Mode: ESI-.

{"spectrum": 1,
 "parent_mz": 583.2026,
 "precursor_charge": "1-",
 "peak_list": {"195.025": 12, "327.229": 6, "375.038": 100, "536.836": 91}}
Ion formula probably C27H35O14-. This scan alone may not settle the call. Much of the strong signal is not assigned to this ion. Elutes at 38.0 min. CE 35.

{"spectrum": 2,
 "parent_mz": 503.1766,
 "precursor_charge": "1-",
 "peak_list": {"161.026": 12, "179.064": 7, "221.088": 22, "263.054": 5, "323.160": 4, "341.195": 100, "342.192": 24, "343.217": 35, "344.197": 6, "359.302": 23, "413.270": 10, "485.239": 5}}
Ion formula probably C22H31O13-. This scan alone may not settle the call. Much of the strong signal is not assigned to this ion. Elutes at 38.1 min. CE 35.

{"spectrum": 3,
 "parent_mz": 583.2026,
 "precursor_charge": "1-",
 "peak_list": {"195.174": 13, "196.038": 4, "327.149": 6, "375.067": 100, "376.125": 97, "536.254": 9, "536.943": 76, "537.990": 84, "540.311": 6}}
Ion formula probably C27H35O14-. This scan alone may not settle the call. Much of the strong signal is not assigned to this ion. Elutes at 38.0 min. CE 35.

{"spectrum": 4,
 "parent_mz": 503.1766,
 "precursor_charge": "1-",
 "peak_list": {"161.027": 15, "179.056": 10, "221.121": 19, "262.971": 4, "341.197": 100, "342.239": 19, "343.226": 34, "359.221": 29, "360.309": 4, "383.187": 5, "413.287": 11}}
Ion formula probably C22H31O13-. This scan alone may not settle the call. Much of the strong signal is not assigned to this ion. Elutes at 38.1 min. CE 35.

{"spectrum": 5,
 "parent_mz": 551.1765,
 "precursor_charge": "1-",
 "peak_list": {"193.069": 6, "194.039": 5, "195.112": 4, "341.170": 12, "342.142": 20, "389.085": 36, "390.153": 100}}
Ion C26H31O13-, likely [M-H]- of C26H32O13; structure open. This scan alone may not settle the call. Elutes at 38.1 min. CE 35.
Peak formulas, by exact mass: 390.153 = C17H26O10-•
Structure candidates for C26H32O13 [M-H]-, most likely first: COc1cc(C=CC(=O)O)ccc1OC(CO)C(O)c1ccc(OC2OC(CO)C(O)C(O)C2O)c(OC)c1, p=0.14 | COc1cc(C2OCC3(O)C(c4ccc(OC5OC(CO)C(O)C(O)C5O)c(OC)c4)OCC23O)ccc1O, p=0.03 | something else, p=0.83

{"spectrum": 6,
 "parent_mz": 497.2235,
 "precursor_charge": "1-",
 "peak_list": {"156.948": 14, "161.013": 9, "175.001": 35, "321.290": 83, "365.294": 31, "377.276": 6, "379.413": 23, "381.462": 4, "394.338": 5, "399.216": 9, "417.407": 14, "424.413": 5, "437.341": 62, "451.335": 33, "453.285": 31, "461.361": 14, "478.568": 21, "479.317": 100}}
Ion formula probably C21H37O13-. This scan alone may not settle the call. Much of the strong signal is not assigned to this ion. Elutes at 38.4 min. CE 35.

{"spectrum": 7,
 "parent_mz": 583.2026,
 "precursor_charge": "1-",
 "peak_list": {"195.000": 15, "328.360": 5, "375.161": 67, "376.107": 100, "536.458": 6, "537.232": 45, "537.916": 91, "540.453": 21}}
Ion formula probably C27H35O14-. This scan alone may not settle the call. Much of the strong signal is not assigned to this ion. Elutes at 38.0 min. CE 35.

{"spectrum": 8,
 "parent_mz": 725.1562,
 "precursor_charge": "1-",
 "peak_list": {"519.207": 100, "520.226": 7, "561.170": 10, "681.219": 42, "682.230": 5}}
Ion formula C31H33O20-; adduct and structure open. This scan alone may not settle the call. Elutes at 38.1 min. CE 35.

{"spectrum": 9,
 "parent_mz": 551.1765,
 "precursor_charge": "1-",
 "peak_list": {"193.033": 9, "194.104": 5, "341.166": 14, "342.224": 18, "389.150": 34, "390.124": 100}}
Ion formula C26H31O13-; adduct and structure open. This scan alone may not settle the call. Much of the strong signal is not assigned to this ion. Elutes at 38.2 min. CE 35.

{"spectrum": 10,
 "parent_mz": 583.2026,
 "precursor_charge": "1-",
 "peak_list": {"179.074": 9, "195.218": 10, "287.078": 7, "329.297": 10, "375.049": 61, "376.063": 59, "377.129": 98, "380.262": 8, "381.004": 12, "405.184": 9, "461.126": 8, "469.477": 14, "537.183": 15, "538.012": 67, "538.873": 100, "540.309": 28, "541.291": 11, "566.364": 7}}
Ion formula probably C27H35O14-. Much of the strong signal is not assigned to this ion. Elutes at 38.1 min. CE 35.

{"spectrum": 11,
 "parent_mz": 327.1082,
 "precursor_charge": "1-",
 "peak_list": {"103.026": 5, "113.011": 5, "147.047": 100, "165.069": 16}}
Ion formula probably C15H19O8-. Much of the strong signal is not assigned to this ion. Elutes at 38.4 min. CE 35.

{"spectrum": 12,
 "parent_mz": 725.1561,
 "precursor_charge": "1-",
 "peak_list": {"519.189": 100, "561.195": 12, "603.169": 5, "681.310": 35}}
Ion formula C31H33O20-; adduct and structure open. This scan alone may not settle the call. Elutes at 38.1 min. CE 35.

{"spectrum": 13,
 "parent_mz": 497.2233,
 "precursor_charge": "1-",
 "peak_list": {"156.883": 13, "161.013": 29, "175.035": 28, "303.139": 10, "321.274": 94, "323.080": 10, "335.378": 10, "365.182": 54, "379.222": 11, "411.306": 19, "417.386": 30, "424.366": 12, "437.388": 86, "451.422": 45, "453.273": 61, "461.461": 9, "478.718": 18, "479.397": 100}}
Ion formula probably C21H37O13-. Much of the strong signal is not assigned to this ion. Elutes at 38.3 min. CE 35.

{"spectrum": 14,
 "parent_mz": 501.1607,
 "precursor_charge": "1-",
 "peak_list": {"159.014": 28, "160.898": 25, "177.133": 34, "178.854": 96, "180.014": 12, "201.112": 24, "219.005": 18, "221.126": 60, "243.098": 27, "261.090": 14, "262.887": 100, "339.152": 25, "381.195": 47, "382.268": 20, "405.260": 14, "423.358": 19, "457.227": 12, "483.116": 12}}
Ion formula probably C22H29O13-. This scan alone may not settle the call. Much of the strong signal is not assigned to this ion. Elutes at 38.4 min. CE 35.

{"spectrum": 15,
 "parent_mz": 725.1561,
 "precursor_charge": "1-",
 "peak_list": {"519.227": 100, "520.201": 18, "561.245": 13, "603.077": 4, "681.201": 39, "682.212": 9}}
Ion formula C31H33O20-; adduct and structure open. This scan alone may not settle the call. Much of the strong signal is not assigned to this ion. Elutes at 38.1 min. CE 35.

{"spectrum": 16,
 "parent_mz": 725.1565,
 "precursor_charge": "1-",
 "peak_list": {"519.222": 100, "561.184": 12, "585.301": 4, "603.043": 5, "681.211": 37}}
Ion formula C31H33O20-; adduct and structure open. This scan alone may not settle the call. Much of the strong signal is not assigned to this ion. Elutes at 38.0 min. CE 35.

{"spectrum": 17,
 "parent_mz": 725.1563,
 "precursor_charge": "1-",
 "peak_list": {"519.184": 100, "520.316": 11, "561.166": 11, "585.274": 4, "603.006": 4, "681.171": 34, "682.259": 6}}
Ion formula C31H33O20-; adduct and structure open. This scan alone may not settle the call. Elutes at 38.1 min. CE 35.

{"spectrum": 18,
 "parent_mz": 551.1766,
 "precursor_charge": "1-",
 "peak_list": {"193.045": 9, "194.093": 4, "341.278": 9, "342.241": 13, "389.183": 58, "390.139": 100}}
Ion formula C26H31O13-; adduct and structure open. This scan alone may not settle the call. Elutes at 38.1 min. CE 35.

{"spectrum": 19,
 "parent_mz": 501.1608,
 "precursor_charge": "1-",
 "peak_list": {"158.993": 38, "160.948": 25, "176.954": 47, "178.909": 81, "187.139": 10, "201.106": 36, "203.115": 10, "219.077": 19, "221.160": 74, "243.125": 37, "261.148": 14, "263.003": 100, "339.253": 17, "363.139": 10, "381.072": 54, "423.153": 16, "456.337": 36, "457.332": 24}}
Ion formula probably C22H29O13-. This scan alone may not settle the call. Much of the strong signal is not assigned to this ion. Elutes at 38.4 min. CE 35.

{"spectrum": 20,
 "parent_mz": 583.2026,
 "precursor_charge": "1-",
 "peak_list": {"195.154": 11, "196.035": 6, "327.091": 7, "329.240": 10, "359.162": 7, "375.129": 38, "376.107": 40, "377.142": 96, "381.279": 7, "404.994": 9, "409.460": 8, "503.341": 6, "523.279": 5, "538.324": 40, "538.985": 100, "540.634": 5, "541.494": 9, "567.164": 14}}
Ion formula probably C27H35O14-. This scan alone may not settle the call. Much of the strong signal is not assigned to this ion. Elutes at 38.2 min. CE 35.

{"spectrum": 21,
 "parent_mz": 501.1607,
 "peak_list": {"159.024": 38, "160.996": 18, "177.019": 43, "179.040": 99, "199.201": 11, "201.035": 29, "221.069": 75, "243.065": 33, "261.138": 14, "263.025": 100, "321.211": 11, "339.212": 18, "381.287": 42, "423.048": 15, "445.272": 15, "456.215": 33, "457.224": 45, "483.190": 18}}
Ion formula probably C22H29O13-. This scan alone may not settle the call. Elutes at 38.3 min. CE 35.

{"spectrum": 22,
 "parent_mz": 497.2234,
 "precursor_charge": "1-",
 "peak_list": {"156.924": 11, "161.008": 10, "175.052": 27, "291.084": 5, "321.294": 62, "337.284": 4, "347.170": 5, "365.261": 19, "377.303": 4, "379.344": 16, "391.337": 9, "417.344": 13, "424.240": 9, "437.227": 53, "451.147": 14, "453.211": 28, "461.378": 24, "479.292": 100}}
Ion formula probably C21H37O13-. This scan alone may not settle the call. Much of the strong signal is not assigned to this ion. Elutes at 38.4 min. CE 35.

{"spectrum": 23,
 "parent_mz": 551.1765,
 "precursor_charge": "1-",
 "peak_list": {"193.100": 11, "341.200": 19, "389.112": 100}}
Ion formula C26H31O13-; adduct and structure open. This scan alone may not settle the call. Elutes at 38.0 min. CE 35.

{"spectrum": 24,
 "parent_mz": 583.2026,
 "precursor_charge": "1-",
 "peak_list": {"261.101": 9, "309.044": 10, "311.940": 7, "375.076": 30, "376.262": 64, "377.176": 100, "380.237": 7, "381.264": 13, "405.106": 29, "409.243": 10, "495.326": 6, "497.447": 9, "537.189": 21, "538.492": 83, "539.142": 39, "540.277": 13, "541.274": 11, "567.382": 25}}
Ion formula probably C27H35O14-. Elutes at 38.2 min. CE 35.

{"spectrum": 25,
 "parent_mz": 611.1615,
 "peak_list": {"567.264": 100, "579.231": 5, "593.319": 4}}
Ion formula probably C27H31O16-. This scan alone may not settle the call. Much of the strong signal is not assigned to this ion. Elutes at 38.1 min. CE 35.

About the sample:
Listed for the study as a whole: Petroselinum crispum, blank sample
Mass spectrometer: LTQ-FT (Thermo Fisher Scientific)
Run details: tissue: root; cultivar: Paramount; treatment: cultivation shelf grown, 34S labeled; organism: Petroselinum crispum
Project: LC-MS analysis of parsley
